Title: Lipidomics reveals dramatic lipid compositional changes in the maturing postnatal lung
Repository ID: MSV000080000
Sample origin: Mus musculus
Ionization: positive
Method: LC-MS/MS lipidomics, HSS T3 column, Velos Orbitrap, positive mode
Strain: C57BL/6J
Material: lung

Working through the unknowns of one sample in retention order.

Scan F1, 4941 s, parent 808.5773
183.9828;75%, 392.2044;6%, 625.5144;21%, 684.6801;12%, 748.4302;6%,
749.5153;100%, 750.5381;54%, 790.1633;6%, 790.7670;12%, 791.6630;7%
Best ion formula, uncertain: C44H84NNaO8P+. Another ion of the same compound would help confirm this.

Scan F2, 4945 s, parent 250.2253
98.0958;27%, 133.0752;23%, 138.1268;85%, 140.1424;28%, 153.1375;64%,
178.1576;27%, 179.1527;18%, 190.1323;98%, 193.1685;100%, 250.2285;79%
Low-mass fragments fit 153.1375 C9H17N2+, 140.1424 C9H18N+, 138.1268 C9H16N+, 98.0958 C6H12N+. Formula: undetermined. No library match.

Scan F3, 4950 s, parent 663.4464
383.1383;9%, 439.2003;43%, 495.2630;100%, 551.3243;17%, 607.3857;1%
Likely Tris(2,4-di-tert-butylphenyl)phosphate, CC(C)(C)c1ccc(OP(=O)(Oc2ccc(C(C)(C)C)cc2C(C)(C)C)Oc2ccc(C(C)(C)C)cc2C(C)(C)C)c(C(C)(C)C)c1 or a close isomer (C42H63O4P, [M+H]+). Likely class: Organic phosphoric acids and derivatives.
Peak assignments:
383.1383: C22H24O4P+
439.2003: C26H32O4P+
495.2630: C30H40O4P+
551.3243: C34H48O4P+
Ranked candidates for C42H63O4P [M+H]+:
Tris(2,4-di-tert-butylphenyl)phosphate, CC(C)(C)c1ccc(OP(=O)(Oc2ccc(C(C)(C)C)cc2C(C)(C)C)Oc2ccc(C(C)(C)C)cc2C(C)(C)C)c(C(C)(C)C)c1, p=43%
tris(3,5-ditert-butylphenyl) phosphate, CC(C)(C)c1cc(OP(=O)(Oc2cc(C(C)(C)C)cc(C(C)(C)C)c2)Oc2cc(C(C)(C)C)cc(C(C)(C)C)c2)cc(C(C)(C)C)c1, p=3%
none of these, p=54%

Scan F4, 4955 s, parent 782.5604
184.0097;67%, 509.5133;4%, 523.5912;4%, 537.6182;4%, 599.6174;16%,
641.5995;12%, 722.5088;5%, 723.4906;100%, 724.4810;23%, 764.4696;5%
Probably PC 34:1, C42H82NO8P, as [M+Na]+.
Peak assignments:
723.4906: C39H73NaO8P+ (C3H9N lost)
724.4810: C38H72NNaO8P+ (C4H10 lost)

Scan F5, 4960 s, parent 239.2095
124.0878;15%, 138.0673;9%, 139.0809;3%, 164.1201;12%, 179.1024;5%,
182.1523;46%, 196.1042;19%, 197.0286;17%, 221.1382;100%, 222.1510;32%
The ion is C14H27N2O+. A better scan would help confirm this. Some main peaks are unassigned, so the spectrum may be mixed.

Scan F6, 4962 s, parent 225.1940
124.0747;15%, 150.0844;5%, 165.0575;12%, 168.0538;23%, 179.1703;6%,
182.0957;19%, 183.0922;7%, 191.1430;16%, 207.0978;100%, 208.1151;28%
The ion is C13H25N2O+. A better scan would help confirm this. Some main peaks are unassigned, so the spectrum may be mixed.

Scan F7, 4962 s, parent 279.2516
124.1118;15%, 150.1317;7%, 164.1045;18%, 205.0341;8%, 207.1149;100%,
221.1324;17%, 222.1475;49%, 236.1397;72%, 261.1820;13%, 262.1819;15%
Best ion formula, uncertain: C16H31N4+. A better scan would help confirm this. Some main peaks are unassigned, so the spectrum may be mixed.

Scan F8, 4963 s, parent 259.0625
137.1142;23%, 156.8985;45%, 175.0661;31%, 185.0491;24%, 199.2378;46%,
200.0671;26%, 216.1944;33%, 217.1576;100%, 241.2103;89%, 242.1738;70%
Formula: undetermined. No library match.

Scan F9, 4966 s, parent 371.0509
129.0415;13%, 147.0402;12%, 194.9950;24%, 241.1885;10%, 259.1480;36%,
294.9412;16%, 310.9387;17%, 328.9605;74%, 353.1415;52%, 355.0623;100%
Likely metal adduct ion. A better scan would help confirm this.

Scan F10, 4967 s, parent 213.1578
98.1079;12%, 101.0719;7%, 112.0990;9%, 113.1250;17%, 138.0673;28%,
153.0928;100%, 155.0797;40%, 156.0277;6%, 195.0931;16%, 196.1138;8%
The ion is C11H21N2O2+. A better scan would help confirm this. Some main peaks are unassigned, so the spectrum may be mixed.

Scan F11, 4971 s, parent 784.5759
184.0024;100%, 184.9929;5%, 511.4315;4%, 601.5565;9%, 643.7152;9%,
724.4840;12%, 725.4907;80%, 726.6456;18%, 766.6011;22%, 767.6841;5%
Best ion formula, uncertain: C42H84NNaO8P+.

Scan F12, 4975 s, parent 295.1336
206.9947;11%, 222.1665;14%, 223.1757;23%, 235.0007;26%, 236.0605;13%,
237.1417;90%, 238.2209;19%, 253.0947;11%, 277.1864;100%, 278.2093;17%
Losses from the precursor: C3H9N to 236.0605. Formula: undetermined. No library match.

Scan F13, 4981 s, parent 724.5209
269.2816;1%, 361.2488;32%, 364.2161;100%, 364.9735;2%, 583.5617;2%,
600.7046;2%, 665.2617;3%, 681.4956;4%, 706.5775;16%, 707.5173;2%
The ion is C41H75NO7P+. Likely class: Glycerophospholipids. A better scan would help confirm this.

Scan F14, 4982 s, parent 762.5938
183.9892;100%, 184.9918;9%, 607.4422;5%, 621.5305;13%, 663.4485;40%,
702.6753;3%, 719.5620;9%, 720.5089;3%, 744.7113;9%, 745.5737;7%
Best ion formula, uncertain: C42H85NO8P+. A better scan would help confirm this.

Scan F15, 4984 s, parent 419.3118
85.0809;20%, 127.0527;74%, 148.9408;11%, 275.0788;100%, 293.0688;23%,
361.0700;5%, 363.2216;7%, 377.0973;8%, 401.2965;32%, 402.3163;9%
Best ion formula, uncertain: C26H43O4+. Some main peaks are unassigned, so the spectrum may be mixed.

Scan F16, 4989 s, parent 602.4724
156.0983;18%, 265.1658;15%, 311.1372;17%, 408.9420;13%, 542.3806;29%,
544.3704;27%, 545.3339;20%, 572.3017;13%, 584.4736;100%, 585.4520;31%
Best ion formula, uncertain: C37H64NO5+. A better scan would help confirm this.

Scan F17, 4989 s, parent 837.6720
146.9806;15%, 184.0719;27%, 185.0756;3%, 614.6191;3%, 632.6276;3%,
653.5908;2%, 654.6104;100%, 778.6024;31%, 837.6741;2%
Probably SM 42:1;O2, C47H95N2O6P, as [M+Na]+.
Peak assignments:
146.9806: C2H5NaO4P+
654.6104: C42H81NNaO2+
778.6024: C44H86NNaO6P+ (C3H9N lost)
837.6741: C47H95N2NaO6P+ (precursor)

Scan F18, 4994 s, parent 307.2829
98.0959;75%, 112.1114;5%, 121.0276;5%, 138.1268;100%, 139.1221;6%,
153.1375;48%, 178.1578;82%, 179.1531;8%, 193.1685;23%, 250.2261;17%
Tentatively CCC1CC(=NN=C2CC(C)(C)NC(C)(C)C2)CC(C)(C)N1 or a related isomer (C18H34N4, [M+H]+).
Peak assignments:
98.0959: C6H12N+
112.1114: C7H14N+
138.1268: C9H16N+
139.1221: C8H15N2+
153.1375: C9H17N2+
178.1578: C12H20N+
179.1531: C11H19N2+
193.1685: C12H21N2+
250.2261: C15H28N3+ (C3H7N lost)
Ranked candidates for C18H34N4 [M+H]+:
CC1(C)CC(=NN=C2CC(C)(C)NC(C)(C)C2)CC(C)(C)N1, p=22%
CCC1CC(=NN=C2CC(C)(C)NC(C)(C)C2)CC(C)(C)N1, p=9%
none of these, p=69%

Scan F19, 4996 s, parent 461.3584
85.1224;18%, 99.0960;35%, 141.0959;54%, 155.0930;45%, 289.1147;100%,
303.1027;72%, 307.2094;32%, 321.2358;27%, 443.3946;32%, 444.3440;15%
Best ion formula, uncertain: C29H49O4+. A better scan would help confirm this. Some main peaks are unassigned, so the spectrum may be mixed.

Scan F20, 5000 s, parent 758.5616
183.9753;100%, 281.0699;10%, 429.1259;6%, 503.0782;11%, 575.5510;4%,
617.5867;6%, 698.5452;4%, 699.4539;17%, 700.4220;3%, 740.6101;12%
Best ion formula, uncertain: C42H81NO8P+. Likely class: Glycerophospholipids.
Peak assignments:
698.5452: C40H77NO6P+ (C2H4O2 lost)

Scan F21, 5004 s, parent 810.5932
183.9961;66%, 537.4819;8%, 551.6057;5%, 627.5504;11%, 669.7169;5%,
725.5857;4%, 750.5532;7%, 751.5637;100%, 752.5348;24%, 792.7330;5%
Best ion formula, uncertain: C46H85NO8P+. A better scan would help confirm this.

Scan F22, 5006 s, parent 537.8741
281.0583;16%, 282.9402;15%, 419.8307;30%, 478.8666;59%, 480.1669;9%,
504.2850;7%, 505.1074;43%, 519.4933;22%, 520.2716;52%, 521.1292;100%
Likely inorganic or metal-containing ion. A better scan would help confirm this.

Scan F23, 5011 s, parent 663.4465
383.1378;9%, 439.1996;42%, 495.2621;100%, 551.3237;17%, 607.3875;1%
Likely Tris(2,4-di-tert-butylphenyl)phosphate, CC(C)(C)c1ccc(OP(=O)(Oc2ccc(C(C)(C)C)cc2C(C)(C)C)Oc2ccc(C(C)(C)C)cc2C(C)(C)C)c(C(C)(C)C)c1 or a close isomer (C42H63O4P, [M+H]+).
Peak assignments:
383.1378: C22H24O4P+
439.1996: C26H32O4P+
495.2621: C30H40O4P+
551.3237: C34H48O4P+
Ranked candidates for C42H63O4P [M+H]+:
Tris(2,4-di-tert-butylphenyl)phosphate, CC(C)(C)c1ccc(OP(=O)(Oc2ccc(C(C)(C)C)cc2C(C)(C)C)Oc2ccc(C(C)(C)C)cc2C(C)(C)C)c(C(C)(C)C)c1, p=43%
tris(3,5-ditert-butylphenyl) phosphate, CC(C)(C)c1cc(OP(=O)(Oc2cc(C(C)(C)C)cc(C(C)(C)C)c2)Oc2cc(C(C)(C)C)cc(C(C)(C)C)c2)cc(C(C)(C)C)c1, p=3%
none of these, p=54%

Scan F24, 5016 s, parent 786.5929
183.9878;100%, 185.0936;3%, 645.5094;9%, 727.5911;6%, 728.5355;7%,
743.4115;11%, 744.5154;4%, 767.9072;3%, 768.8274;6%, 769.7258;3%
Best ion formula, uncertain: C44H85NO8P+.

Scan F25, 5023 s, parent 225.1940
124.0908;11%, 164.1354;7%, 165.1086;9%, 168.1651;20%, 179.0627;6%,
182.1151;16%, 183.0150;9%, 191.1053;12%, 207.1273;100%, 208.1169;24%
The ion is C13H25N2O+. A better scan would help confirm this. Some main peaks are unassigned, so the spectrum may be mixed.

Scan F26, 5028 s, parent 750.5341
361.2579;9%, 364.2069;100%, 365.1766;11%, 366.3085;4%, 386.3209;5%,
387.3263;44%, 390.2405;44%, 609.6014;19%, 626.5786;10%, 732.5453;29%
The ion is C43H77NO7P+. A better scan would help confirm this.

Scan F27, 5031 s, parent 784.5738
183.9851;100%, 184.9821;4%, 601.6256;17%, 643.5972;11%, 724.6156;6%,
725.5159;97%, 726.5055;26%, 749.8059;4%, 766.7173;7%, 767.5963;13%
Best ion formula, uncertain: C42H84NNaO8P+. Another ion of the same compound would help confirm this.

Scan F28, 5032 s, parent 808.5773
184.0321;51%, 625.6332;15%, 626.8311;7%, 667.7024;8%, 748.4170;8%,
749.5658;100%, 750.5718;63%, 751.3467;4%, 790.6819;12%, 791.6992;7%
A weak lead: PC 38:5, C46H82NO8P, [M+H]+.
Peak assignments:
749.5658: C44H80NO6P+•
750.5718: C44H81NO6P+ (C2H2O2 lost)

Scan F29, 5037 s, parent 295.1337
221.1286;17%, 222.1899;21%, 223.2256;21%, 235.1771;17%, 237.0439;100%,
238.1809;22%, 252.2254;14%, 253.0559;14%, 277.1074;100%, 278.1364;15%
Likely siloxane background ion. A better scan would help confirm this.

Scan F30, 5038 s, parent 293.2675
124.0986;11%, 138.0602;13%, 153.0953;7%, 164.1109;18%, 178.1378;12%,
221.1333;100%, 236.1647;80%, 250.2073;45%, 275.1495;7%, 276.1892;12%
The ion is C17H33N4+. A better scan would help confirm this. Some main peaks are unassigned, so the spectrum may be mixed.
